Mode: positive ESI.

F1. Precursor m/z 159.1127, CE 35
{(56.0494 2)  (70.0650 10) [C4H8N+]  (84.0807 3)  (88.0756 16) [C4H10NO+]  (98.0600 4) [C5H8NO+]  (113.1073 4)  (131.1179 100) [C6H15N2O+]  (159.1129 26) [precursor]}
Annotation: Likely 4-(2-hydroxyethyl)piperazine-1-carbaldehyde, O=CN1CCN(CCO)CC1 (C7H14N2O2, [M+H]+). Class: Diazinanes. RT = 8.7 min.
Candidates for C7H14N2O2 [M+H]+, with the chance of each: 4-(2-hydroxyethyl)piperazine-1-carbaldehyde, O=CN1CCN(CCO)CC1 (0.74); 1-(2-hydroxyethyl)-3-methylpiperazin-2-one, CC1NCCN(CCO)C1=O (0.03); none of these (0.23)

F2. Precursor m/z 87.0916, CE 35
{(59.0603 3) [C2H7N2+]  (70.0651 6) [C4H8N+]  (72.9284 1)  (85.0760 2)  (87.0917 100) [precursor]}
Annotation: Likely Piperazine, C1CNCCN1 (C4H10N2, [M+H]+). RT = 8.7 min.
Candidates for C4H10N2 [M+H]+, with the chance of each: Piperazine, C1CNCCN1 (0.80); none of these (0.20)

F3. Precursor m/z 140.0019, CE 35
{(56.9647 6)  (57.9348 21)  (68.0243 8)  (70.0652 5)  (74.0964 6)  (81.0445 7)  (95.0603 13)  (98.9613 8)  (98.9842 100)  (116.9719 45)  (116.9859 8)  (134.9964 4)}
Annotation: Reads as inorganic or metal-containing ion. RT = 8.7 min

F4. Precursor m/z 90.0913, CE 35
{(56.0494 4)  (57.0573 3)  (70.0650 13)  (72.0807 100) [C4H10N+]  (90.0913 67) [precursor]}
Annotation: [M+H]+ of C4H11NO; best candidate, uncertain: Dimethylethanolamine, CN(C)CCO. RT = 8.7 min.
Candidates for C4H11NO [M+H]+, with the chance of each: Dimethylethanolamine, CN(C)CCO (0.67); none of these (0.33)

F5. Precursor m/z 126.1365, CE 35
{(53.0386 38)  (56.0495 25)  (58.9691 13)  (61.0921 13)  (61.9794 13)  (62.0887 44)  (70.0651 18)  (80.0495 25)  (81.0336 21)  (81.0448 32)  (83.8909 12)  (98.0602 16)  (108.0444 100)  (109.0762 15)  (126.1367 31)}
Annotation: No formula scored well. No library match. RT = 8.7 min

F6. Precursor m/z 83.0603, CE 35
{(56.0495 7) [C3H6N+]  (66.9775 2)  (74.9802 2)  (83.0604 100) [precursor]}
Annotation: C4H7N2+; most likely C4H6N2 as [M+H]+. No structure assigned. RT = 8.7 min.
Candidates for C4H6N2 [M+H]+, with the chance of each: Fomepizole, Cc1cn[nH]c1 (0.37); 1-Methylimidazole, Cn1ccnc1 (0.10); 4-methylimidazole, Cc1cnc[nH]1 (0.03); none of these (0.50)

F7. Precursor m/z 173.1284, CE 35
{(56.0494 8) [C3H6N+]  (58.0651 4) [C3H8N+]  (70.0650 12) [C4H8N+]  (84.0808 6) [C5H10N+]  (86.0601 6) [C4H8NO+]  (87.0440 48) [C4H7O2+]  (88.0756 17) [C4H10NO+]  (112.0755 23) [C6H10NO+]  (113.1072 28) [C6H13N2+]  (130.0862 46) [C6H12NO2+]  (131.1178 62) [C6H15N2O+]  (155.0813 4)  (173.1284 100) [precursor]}
Annotation: Tentatively 1-[4-(2-hydroxyethyl)piperazin-1-yl]ethanone, CC(=O)N1CCN(CCO)CC1 or a related isomer (C8H16N2O2, [M+H]+). RT = 8.7 min.
Candidates for C8H16N2O2 [M+H]+, with the chance of each: 1-[4-(2-hydroxyethyl)piperazin-1-yl]ethanone, CC(=O)N1CCN(CCO)CC1 (0.40); 2-piperazin-1-ylethyl acetate, CC(=O)OCCN1CCNCC1 (0.11); none of these (0.49)

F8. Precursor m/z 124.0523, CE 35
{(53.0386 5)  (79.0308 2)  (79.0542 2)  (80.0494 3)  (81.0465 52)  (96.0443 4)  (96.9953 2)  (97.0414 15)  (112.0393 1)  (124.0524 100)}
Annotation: Losses from the precursor: HCN to 97.0414, HNCO to 81.0465. Fragments with one fitting formula: 96.0443 C5H6NO+, 80.0494 C5H6N+, 53.0386 C4H5+. No formula scored well. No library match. RT = 8.7 min

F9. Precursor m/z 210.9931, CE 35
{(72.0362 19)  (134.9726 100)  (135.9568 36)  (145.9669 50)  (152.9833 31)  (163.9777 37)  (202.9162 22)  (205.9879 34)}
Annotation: Reads as inorganic or metal-containing ion. RT = 8.6 min

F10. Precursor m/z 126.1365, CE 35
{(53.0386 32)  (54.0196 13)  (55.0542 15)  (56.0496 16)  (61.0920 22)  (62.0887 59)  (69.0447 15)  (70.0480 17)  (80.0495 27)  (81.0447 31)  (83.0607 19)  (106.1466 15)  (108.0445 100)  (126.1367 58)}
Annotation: No formula scored well. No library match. RT = 8.6 min

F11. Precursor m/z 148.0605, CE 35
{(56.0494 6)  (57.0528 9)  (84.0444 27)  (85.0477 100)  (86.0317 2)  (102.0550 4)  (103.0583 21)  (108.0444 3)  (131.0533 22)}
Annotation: Composition C5H10NO4+; not identified further. Some main peaks are unassigned, so the spectrum may be mixed. RT = 8.7 min

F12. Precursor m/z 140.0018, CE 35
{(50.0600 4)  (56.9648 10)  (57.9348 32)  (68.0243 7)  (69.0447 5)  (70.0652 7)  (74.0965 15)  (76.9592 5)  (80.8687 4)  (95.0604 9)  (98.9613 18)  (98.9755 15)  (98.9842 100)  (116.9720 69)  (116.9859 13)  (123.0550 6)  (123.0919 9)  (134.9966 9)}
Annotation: Reads as inorganic or metal-containing ion. RT = 8.6 min

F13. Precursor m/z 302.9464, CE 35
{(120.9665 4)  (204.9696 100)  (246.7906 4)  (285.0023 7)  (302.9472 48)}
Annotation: Reads as inorganic or metal-containing ion. A better scan would help confirm this. RT = 8.7 min

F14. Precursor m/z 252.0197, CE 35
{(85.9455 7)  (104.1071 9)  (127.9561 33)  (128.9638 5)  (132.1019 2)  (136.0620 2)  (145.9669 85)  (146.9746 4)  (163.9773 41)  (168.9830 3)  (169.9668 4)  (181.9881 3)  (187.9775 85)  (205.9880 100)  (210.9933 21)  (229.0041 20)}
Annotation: Reads as inorganic or metal-containing ion. RT = 8.7 min

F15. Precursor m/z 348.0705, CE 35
{(97.0284 5) [C5H5O2+]  (136.0619 100) [C5H6N5+]  (137.0458 10) [C5H5N4O+]  (348.0714 7) [precursor]}
Annotation: [M+H]+ of C10H14N5O7P; probably adenosine 5'-monophosphate, Nc1ncnc2c1ncn2C1OC(COP(=O)(O)O)C(O)C1O or a near isomer. Class: Purine nucleotides. RT = 8.7 min.
Candidates for C10H14N5O7P [M+H]+, with the chance of each: adenosine 5'-monophosphate, Nc1ncnc2c1ncn2C1OC(COP(=O)(O)O)C(O)C1O (0.40); 3'-AMP, Nc1ncnc2c1ncn2C1OC(CO)C(OP(=O)(O)O)C1O (0.03); none of these (0.57)

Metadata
Source: Homo sapiens
Instrument: Thermo Orbitrap Fusion Lumos Tribrid
Study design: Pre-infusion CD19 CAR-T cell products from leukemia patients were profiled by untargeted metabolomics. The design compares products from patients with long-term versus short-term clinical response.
Run details: clinical group: leukemia; method: HILIC positive mode; material: pre-infusion CD19 CAR-T cells; outcome: Short term responders; sample source: CAR-T cells
Project: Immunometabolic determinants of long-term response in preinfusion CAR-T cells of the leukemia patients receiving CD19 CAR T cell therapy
